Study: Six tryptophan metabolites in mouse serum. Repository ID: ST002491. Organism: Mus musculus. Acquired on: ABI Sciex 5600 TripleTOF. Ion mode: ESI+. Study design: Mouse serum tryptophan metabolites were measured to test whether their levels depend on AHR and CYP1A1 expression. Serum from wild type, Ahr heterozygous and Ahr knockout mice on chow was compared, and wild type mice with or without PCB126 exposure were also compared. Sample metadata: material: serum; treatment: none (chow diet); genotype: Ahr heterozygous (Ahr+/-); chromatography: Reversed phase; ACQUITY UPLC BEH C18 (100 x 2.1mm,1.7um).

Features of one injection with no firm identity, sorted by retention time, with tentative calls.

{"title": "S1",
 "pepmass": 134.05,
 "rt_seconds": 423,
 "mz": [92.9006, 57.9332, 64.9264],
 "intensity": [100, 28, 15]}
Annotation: Likely inorganic or metal-containing ion. (p = 0.80)

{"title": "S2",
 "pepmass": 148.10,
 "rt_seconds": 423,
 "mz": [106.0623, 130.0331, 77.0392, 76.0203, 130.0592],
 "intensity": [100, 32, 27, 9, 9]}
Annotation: Likely inorganic or metal-containing ion. This scan alone may not settle the call. (p = 0.78)

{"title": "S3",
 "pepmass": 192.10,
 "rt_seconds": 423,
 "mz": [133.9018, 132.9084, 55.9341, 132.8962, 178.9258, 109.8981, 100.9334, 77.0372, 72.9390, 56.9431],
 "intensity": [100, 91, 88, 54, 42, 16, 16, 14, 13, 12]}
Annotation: Likely inorganic or metal-containing ion. (p = 0.80)

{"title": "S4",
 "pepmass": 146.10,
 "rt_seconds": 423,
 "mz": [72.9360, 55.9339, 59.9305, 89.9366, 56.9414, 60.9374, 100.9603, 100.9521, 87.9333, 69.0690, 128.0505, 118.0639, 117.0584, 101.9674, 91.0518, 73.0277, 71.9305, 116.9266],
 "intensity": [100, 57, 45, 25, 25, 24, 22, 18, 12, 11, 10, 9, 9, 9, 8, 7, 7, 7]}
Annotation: Likely inorganic or metal-containing ion. (p = 0.80)

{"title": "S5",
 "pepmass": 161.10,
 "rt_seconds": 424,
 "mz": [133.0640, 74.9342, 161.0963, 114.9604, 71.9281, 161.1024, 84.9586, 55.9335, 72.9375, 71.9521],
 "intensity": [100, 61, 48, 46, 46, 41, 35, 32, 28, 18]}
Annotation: Likely inorganic or metal-containing ion. This scan alone may not settle the call. (p = 0.78)

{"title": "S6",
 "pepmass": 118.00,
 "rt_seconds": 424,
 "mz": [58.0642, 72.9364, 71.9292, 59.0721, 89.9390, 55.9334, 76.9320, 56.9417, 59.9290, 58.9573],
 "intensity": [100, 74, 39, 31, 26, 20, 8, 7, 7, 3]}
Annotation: Likely inorganic or metal-containing ion. (p = 0.80)

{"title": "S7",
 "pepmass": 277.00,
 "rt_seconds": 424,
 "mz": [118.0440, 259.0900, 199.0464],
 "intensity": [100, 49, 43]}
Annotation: Likely inorganic or metal-containing ion. This scan alone may not settle the call. (p = 0.78)

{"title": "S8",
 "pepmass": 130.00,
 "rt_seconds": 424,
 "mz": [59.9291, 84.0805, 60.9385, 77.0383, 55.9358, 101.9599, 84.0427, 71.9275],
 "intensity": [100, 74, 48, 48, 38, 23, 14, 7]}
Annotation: Likely inorganic or metal-containing ion. This scan alone may not settle the call. (p = 0.78)
